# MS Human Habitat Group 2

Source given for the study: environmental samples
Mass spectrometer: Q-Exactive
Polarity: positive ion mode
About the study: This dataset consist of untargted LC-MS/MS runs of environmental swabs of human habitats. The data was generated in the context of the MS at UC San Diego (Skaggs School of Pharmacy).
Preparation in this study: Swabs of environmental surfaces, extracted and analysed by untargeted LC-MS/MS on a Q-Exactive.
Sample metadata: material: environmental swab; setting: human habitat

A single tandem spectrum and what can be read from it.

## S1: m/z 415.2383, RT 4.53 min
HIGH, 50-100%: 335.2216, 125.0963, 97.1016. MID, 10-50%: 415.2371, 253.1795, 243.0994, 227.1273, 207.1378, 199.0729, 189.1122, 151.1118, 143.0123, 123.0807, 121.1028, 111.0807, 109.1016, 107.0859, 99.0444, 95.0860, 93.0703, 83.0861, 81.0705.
By mass alone: 151.1118 C10H15O+, 125.0963 C8H13O+, 123.0807 C8H11O+, 111.0807 C7H11O+, 109.1016 C8H13+, 107.0859 C8H11+, 99.0444 C5H7O2+, 97.1016 C7H13+, 95.0860 C7H11+, 93.0703 C7H9+, 83.0861 C6H11+, 81.0705 C6H9+.
